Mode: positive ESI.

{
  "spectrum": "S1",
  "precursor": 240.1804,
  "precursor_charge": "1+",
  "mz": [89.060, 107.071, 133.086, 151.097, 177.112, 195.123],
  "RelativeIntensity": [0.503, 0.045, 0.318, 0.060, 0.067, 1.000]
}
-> Mass differences fit C2H7N to 195.123. Likely 3,6,9,12-Tetraoxatetradecan-1-ol, CCOCCOCCOCCOCCO (C10H22O5, [M+NH4]+). Class: Organooxygen compounds. Retention time: 1.7 min.
Chance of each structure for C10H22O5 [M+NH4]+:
  3,6,9,12-Tetraoxatetradecan-1-ol, CCOCCOCCOCCOCCO (0.73)
  not listed (0.27)

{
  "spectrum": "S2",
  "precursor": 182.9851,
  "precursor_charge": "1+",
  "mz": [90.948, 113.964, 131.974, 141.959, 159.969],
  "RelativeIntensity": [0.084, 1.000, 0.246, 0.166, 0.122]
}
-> Likely inorganic or metal-containing ion. Retention time: 1.7 min.

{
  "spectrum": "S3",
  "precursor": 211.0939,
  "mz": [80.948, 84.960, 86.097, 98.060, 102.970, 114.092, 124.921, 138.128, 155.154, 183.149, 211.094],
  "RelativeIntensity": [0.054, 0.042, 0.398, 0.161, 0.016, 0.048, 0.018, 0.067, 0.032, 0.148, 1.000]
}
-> Unknown. Retention time: 1.7 min.

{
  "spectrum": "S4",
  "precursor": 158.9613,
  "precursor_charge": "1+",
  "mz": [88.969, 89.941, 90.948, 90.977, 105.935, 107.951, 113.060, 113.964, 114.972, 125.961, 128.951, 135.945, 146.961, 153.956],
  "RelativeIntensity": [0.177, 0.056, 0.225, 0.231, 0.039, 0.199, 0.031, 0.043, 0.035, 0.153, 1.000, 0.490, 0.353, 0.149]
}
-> Likely inorganic or metal-containing ion. Retention time: 1.7 min.

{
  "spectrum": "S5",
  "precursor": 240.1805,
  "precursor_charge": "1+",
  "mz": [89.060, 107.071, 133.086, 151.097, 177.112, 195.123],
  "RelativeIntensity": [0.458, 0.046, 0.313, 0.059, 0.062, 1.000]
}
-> Mass differences fit C2H7N to 195.123. Likely 3,6,9,12-Tetraoxatetradecan-1-ol, CCOCCOCCOCCOCCO (C10H22O5, [M+NH4]+). Class: Organooxygen compounds. Retention time: 1.8 min.
Chance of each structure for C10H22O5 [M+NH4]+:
  3,6,9,12-Tetraoxatetradecan-1-ol, CCOCCOCCOCCOCCO (0.73)
  not listed (0.27)

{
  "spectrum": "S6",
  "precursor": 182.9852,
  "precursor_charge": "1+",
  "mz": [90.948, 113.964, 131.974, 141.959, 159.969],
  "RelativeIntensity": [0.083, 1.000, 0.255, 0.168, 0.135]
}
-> Likely inorganic or metal-containing ion. Retention time: 1.8 min.

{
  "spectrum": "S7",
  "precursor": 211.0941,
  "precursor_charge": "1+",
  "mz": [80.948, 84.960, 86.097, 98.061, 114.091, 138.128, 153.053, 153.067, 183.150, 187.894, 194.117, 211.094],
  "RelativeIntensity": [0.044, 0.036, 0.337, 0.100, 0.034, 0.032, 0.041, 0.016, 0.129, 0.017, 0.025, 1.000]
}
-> Not annotated. Retention time: 1.8 min.

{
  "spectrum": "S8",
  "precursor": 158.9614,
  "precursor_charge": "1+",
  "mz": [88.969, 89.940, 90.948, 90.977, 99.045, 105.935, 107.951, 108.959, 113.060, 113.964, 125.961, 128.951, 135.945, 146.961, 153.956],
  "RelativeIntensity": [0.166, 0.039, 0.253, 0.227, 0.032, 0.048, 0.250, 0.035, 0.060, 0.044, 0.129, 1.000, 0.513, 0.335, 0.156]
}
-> Likely inorganic or metal-containing ion. Retention time: 1.8 min.

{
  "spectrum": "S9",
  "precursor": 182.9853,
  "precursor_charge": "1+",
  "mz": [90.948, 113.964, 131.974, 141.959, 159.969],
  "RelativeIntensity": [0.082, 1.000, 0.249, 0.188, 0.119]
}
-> Likely inorganic or metal-containing ion. Retention time: 1.9 min.

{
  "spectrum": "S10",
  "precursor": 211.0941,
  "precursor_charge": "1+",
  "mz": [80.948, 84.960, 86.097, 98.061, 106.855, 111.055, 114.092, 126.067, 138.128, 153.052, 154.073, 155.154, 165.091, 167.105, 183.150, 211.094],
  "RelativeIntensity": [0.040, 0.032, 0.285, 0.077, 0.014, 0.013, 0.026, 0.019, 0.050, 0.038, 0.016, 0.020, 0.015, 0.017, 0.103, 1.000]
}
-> Small ions: 126.067 C5H8N3O+. Retention time: 1.9 min.

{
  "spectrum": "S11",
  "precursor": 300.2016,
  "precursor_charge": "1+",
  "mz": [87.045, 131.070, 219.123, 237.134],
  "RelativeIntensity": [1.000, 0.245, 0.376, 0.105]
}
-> Fragments: 237.134 C10H21O6+, 219.123 C10H19O5+, 131.070 C6H11O3+, 87.045 C4H7O2+. [M+NH4]+ of C12H26O7; best candidate, uncertain: Hexaethylene glycol, OCCOCCOCCOCCOCCOCCO. Retention time: 1.9 min.
Chance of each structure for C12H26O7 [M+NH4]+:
  Hexaethylene glycol, OCCOCCOCCOCCOCCOCCO (0.61)
  not listed (0.39)

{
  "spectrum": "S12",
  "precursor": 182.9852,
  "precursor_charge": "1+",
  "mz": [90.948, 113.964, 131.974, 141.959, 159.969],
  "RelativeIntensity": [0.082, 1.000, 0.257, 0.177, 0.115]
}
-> Likely inorganic or metal-containing ion. Retention time: 2.0 min.

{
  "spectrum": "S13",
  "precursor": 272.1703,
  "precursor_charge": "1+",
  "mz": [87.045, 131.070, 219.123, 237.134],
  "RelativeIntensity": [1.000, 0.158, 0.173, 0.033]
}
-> Likely formula C10H22O7 ([M+NH4]+, ion C10H26NO7+). Retention time: 2.0 min.

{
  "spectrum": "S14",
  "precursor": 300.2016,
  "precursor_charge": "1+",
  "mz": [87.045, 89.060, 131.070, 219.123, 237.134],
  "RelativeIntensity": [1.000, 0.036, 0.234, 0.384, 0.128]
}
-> [M+NH4]+ of C12H26O7; best candidate, uncertain: Hexaethylene glycol, OCCOCCOCCOCCOCCOCCO. Retention time: 2.0 min.
Chance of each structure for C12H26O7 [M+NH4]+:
  Hexaethylene glycol, OCCOCCOCCOCCOCCOCCO (0.61)
  not listed (0.39)

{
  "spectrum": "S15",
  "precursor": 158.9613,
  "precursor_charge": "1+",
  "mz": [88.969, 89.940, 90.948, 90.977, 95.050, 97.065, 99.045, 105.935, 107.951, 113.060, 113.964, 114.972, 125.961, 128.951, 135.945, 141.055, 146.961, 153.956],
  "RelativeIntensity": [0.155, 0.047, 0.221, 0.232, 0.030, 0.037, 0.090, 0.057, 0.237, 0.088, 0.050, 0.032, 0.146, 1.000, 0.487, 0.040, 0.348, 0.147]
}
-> Likely inorganic or metal-containing ion. Retention time: 2.0 min.

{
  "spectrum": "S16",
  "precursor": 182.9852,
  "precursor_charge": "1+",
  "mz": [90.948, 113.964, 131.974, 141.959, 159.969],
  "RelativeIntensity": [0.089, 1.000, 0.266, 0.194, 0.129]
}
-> Likely inorganic or metal-containing ion. Retention time: 2.1 min.

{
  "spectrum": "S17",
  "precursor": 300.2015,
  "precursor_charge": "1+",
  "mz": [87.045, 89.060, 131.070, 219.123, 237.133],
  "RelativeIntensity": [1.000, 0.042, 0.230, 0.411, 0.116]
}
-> [M+NH4]+ of C12H26O7; best candidate, uncertain: Hexaethylene glycol, OCCOCCOCCOCCOCCOCCO. Retention time: 2.1 min.
Chance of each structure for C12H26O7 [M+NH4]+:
  Hexaethylene glycol, OCCOCCOCCOCCOCCOCCO (0.61)
  not listed (0.39)

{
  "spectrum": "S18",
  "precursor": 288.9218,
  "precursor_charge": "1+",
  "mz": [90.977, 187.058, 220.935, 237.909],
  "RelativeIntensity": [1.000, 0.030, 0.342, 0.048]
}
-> Likely inorganic or metal-containing ion. Retention time: 2.1 min.

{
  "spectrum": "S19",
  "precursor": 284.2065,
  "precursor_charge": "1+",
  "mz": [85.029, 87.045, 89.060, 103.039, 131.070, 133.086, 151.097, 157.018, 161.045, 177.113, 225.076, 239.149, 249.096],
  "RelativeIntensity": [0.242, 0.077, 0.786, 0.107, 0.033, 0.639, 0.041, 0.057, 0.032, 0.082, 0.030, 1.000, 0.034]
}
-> Mass differences fit C2H7N to 239.149. [M+NH4]+ of C12H26O6; best candidate, uncertain: 3,6,9,12,15-Pentaoxaheptadecan-1-ol, CCOCCOCCOCCOCCOCCO. Class: Organooxygen compounds. Retention time: 2.1 min.
Chance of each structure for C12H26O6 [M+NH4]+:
  3,6,9,12,15-Pentaoxaheptadecan-1-ol, CCOCCOCCOCCOCCOCCO (0.53)
  not listed (0.47)

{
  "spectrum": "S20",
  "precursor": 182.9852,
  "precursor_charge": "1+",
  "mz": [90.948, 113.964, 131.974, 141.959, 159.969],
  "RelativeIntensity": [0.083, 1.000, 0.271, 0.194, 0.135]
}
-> Likely inorganic or metal-containing ion. Retention time: 2.2 min.

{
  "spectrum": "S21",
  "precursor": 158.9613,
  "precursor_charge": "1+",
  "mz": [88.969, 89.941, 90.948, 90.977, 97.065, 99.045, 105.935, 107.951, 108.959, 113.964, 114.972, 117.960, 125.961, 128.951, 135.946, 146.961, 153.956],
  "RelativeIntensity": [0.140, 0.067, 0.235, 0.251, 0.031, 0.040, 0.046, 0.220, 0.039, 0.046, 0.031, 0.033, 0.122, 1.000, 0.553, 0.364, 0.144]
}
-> Likely inorganic or metal-containing ion. Retention time: 2.2 min.

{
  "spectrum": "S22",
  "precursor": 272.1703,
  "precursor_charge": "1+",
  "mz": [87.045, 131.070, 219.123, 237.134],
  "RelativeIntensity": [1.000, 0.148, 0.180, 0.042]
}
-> Likely formula C10H22O7 ([M+NH4]+, ion C10H26NO7+). Retention time: 2.2 min.

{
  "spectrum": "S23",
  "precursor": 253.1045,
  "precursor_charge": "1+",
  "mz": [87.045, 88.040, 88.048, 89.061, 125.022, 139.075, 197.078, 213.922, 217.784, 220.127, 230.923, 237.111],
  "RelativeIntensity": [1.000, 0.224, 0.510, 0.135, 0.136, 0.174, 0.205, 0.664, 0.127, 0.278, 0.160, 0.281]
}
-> Small ions: 88.040 C3H6NO2+, 87.045 C4H7O2+. Retention time: 2.2 min.

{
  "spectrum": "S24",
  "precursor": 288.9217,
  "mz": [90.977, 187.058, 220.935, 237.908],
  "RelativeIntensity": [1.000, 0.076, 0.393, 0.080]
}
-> Likely inorganic or metal-containing ion. Retention time: 2.2 min.

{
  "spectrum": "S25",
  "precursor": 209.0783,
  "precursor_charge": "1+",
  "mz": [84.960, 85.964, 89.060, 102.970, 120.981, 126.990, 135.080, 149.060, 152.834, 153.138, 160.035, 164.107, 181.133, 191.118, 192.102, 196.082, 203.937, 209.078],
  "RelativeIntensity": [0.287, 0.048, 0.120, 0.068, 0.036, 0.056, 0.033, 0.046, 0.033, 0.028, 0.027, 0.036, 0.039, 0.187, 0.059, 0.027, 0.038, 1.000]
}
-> Best ion formula, uncertain: C9H14NaO4+. Another ion of the same compound would help confirm this. Retention time: 2.2 min.

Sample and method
Mass spectrometer: Q Exactive
Sample metadata: run type: blank
Data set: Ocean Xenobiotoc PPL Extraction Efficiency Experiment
Tags: DOM, Xenobiotics, PPL Solid Phase Extraction, Extraction Efficiency, Non-Targeted Screening
MassIVE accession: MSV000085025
